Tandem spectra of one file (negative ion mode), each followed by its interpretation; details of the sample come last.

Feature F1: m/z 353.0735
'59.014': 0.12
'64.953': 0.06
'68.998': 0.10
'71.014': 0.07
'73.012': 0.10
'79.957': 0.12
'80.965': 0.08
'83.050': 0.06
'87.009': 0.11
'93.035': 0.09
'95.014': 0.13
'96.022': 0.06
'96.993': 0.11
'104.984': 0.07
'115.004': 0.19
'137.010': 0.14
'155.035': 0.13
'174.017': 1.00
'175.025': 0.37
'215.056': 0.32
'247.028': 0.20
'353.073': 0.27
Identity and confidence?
Tentative formulas, best first: C12H17O12- (score 0.15, explains 74%). Small ions: 155.035 C7H7O4-, 115.004 C4H3O4-, 95.014 C5H3O2-, 93.035 C6H5O-, 87.009 C3H3O3-, 83.050 C5H7O-, 71.014 C3H3O2-, 59.014 C2H3O2-. Energy setting: 27.5.

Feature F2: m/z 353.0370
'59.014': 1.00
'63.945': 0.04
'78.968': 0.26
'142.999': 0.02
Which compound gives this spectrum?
Tentative formulas, best first: C12H17O8S2- (score 0.41, explains 89%); C15H14ClN2O4S- (score 0.12, explains 66%). Small ions: 59.014 C2H3O2-. Energy setting: 27.5.

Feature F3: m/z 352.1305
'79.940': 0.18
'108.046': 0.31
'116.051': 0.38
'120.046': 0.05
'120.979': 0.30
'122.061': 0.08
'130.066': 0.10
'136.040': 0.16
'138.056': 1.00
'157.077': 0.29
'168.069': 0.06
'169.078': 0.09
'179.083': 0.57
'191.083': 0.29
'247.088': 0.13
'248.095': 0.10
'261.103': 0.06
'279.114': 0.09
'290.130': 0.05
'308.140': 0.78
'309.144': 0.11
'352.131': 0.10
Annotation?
Tentatively Cc1ncc(CO)c(C2NC(C(=O)O)Cc3c2[nH]c2ccccc32)c1O or a related isomer (C19H19N3O4, [M-H]-). Class: Harmala alkaloids. Confidence 0.52. Energy setting: 27.5.
Structure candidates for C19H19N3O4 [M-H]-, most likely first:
- Cc1ncc(CO)c(C2NC(C(=O)O)Cc3c2[nH]c2ccccc32)c1O 41%
- something else 59%
Annotated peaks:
- 352.131 C19H18N3O4- precursor
- 308.140 C18H18N3O2- loss of CO2
- 290.130 C18H16N3O- loss of CH2O3
- 279.114 C17H15N2O2- loss of C2H3NO2
- 261.103 C17H13N2O- loss of C2H5NO3
- 247.088 C16H11N2O-
- 191.083 C10H11N2O2-
- 179.083 C9H11N2O2-
- 169.078 C11H9N2-
- 157.077 C10H9N2-
- 138.056 C7H8NO2-
- 136.040 C7H6NO2-
- 130.066 C9H8N-
- 122.061 C7H8NO-
- 120.046 C7H6NO-
- 116.051 C8H6N-
- 108.046 C6H6NO-

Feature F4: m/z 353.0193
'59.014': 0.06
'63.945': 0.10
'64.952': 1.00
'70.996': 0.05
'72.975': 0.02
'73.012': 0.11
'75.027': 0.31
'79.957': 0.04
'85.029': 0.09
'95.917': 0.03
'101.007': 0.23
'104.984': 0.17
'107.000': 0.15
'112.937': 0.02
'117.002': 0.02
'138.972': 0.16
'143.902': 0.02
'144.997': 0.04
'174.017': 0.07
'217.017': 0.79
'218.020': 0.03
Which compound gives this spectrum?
Tentative formulas, best first: C15H14ClN2O2S2- (score 0.67, explains 78%). The first would be C15H15ClN2O2S2 as [M-H]-. If C15H14ClN2O2S2-: assigned ions: 217.017 C11H6ClN2O-, 107.000 C3H7S2-, 104.984 C3H5S2-, 101.007 C4H5OS-, 85.029 C4H5O2-, 75.027 C3H7S-, 73.012 C3H5S-, 70.996 C3H3S-, 64.952 HS2-, 59.014 C2H3O2-. Energy setting: 27.5.

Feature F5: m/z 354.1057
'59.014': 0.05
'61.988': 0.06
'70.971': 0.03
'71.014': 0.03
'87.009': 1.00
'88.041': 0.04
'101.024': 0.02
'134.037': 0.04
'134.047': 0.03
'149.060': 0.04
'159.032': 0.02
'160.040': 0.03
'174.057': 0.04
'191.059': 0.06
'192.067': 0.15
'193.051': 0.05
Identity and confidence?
Small ions: 87.009 C3H3O3-. Energy setting: 27.5.

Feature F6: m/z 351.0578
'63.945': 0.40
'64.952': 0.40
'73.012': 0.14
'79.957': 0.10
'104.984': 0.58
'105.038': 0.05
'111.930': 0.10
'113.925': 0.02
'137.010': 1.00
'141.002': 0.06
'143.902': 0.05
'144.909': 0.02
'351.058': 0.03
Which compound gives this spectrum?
Tentative formulas, best first: C13H19O7S2- (score 0.89, explains 83%). The first would be C13H20O7S2 as [M-H]-. If C13H19O7S2-: fragments: 141.002 C6H5O2S-, 105.038 C4H9OS-, 73.012 C3H5S-, 64.952 HS2-. Energy setting: 27.5.

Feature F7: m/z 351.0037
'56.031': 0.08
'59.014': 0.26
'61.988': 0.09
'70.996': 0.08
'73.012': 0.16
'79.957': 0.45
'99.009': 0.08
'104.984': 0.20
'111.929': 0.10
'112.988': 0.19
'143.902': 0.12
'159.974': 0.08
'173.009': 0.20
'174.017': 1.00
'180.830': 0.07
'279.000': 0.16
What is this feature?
Small ions: 173.009 C6H5O6-, 99.009 C4H3O3-, 59.014 C2H3O2-. Energy setting: 27.5.

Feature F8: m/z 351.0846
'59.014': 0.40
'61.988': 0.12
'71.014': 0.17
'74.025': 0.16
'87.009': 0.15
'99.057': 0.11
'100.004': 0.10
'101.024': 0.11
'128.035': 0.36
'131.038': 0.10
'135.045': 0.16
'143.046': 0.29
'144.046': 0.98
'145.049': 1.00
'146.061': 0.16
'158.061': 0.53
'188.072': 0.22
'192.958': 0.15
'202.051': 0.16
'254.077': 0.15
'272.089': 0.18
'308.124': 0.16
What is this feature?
Small ions: 158.061 C10H8NO-, 146.061 C9H8NO-, 143.046 C5H7N2O3-, 128.035 C5H6NO3-, 101.024 C4H5O3-, 100.004 C3H2NO3-, 99.057 C4H7N2O-, 87.009 C3H3O3-, 74.025 C2H4NO2-, 71.014 C3H3O2-, 59.014 C2H3O2-. Energy setting: 27.5.

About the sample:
Source given for the study: Allium macrostemon
Acquired on: Q Exactive
Project: Reference metabolome of Allium macrostemon, several tissues, redundant spectra removed
